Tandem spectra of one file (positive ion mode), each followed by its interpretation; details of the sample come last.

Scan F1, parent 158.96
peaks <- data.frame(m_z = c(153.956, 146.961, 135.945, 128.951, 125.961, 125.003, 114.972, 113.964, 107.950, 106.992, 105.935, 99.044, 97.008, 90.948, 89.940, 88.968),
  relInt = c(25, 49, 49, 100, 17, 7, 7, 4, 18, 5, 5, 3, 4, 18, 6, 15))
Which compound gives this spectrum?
Likely inorganic or metal-containing ion. Estimated probability 0.80. RT 129 s.

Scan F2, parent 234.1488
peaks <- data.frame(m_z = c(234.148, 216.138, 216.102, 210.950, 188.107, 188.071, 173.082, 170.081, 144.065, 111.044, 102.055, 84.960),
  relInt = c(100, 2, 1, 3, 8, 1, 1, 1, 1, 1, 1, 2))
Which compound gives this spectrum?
Small ions: 111.044 C6H7O2+, 102.055 C4H8NO2+. RT 130 s.

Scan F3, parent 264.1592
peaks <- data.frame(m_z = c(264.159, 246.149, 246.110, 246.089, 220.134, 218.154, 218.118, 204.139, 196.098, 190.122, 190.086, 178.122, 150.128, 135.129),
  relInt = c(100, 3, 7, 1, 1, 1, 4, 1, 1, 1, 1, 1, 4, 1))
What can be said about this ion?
Small ions: 150.128 C10H16N+. RT 130 s.

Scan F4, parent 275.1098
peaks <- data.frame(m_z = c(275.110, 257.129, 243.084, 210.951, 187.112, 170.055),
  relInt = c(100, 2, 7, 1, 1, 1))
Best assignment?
No confident match or formula. RT 131 s.

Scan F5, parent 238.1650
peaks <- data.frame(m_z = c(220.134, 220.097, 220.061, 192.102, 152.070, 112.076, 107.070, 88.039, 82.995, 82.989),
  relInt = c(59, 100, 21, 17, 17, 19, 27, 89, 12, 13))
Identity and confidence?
Small ions: 107.070 C4H11O3+. RT 131 s.

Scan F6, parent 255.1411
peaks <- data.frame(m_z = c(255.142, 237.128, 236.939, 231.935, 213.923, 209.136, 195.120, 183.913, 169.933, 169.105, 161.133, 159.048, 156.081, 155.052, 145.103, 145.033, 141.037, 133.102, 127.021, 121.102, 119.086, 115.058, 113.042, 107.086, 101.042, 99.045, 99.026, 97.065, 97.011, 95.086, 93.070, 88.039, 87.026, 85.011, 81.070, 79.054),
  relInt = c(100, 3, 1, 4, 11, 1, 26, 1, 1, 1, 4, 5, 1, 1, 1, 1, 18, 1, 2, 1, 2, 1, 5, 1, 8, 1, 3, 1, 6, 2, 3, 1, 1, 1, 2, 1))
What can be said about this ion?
Small ions: 161.133 C12H17+, 133.102 C10H13+, 121.102 C9H13+, 119.086 C9H11+, 107.086 C8H11+, 95.086 C7H11+, 93.070 C7H9+, 81.070 C6H9+. RT 132 s.

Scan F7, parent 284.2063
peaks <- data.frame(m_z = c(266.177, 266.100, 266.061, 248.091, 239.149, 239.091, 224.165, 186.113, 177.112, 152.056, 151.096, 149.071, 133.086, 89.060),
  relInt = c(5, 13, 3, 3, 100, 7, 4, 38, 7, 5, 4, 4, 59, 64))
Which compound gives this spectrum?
No confident match or formula. RT 132 s.

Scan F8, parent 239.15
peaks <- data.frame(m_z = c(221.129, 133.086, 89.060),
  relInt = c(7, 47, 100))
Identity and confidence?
Small ions: 133.086 C6H13O3+, 89.060 C4H9O2+. RT 133 s.

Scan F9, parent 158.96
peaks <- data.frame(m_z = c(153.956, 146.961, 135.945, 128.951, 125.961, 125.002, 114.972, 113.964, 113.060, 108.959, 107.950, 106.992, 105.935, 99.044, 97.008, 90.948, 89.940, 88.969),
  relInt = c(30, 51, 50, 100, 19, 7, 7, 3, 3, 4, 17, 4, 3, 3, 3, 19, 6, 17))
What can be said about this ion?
Likely inorganic or metal-containing ion. Estimated probability 0.80. RT 135 s.

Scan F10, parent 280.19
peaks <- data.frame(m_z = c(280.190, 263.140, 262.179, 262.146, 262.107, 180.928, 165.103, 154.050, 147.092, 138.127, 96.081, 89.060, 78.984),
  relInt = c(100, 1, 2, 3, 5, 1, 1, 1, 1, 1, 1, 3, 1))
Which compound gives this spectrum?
Small ions: 138.127 C9H16N+, 96.081 C6H10N+, 89.060 C4H9O2+. RT 135 s.

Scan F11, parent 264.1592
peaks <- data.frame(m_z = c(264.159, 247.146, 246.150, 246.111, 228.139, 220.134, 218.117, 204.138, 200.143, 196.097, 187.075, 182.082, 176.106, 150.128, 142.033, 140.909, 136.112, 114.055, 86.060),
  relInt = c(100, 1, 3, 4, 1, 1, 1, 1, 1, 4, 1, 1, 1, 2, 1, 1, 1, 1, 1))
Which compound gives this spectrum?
Small ions: 150.128 C10H16N+, 136.112 C9H14N+, 114.055 C5H8NO2+, 86.060 C4H8NO+. RT 136 s.

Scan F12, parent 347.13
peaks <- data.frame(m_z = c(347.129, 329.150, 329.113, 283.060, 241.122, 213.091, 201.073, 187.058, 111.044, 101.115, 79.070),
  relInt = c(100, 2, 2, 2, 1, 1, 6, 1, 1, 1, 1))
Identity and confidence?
Small ions: 111.044 C6H7O2+. RT 136 s.

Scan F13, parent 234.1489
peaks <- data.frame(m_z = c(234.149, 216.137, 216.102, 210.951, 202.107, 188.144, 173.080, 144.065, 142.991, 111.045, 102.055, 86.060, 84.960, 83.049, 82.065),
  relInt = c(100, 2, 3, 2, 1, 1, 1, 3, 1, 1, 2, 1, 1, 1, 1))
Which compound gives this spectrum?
Small ions: 111.045 C6H7O2+, 102.055 C4H8NO2+, 86.060 C4H8NO+, 82.065 C5H8N+. RT 137 s.

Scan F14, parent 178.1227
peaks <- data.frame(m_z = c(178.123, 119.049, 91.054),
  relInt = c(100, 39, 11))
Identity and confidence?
Small ions: 91.054 C7H7+. RT 138 s.

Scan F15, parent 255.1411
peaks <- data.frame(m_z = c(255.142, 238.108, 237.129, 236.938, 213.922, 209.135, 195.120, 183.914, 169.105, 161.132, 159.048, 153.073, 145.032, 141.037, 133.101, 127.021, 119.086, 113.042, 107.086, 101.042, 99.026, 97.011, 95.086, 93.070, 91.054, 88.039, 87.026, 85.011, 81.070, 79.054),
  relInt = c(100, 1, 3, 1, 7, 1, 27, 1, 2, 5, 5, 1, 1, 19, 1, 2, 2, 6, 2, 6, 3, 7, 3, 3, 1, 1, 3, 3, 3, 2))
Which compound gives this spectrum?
Small ions: 161.132 C12H17+, 119.086 C9H11+, 107.086 C8H11+, 95.086 C7H11+, 93.070 C7H9+, 81.070 C6H9+, 79.054 C6H7+. RT 138 s.

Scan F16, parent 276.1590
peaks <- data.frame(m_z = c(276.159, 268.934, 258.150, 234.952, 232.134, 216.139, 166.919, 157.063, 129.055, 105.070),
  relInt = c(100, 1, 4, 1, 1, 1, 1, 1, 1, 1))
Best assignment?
Small ions: 129.055 C6H9O3+, 105.070 C8H9+. RT 138 s.

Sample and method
Source given for the study: environmental samples
Instrument: Q Exactive
Preparation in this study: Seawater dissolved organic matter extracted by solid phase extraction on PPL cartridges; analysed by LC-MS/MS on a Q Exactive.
Extract: PPL solid phase extraction
Material: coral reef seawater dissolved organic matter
Setting: coral reef
Project: Coral Reef DOM - HRAMP
Keywords: Coral reef, DOM, Dissolved Organic Matter, Environmental Metabolomics
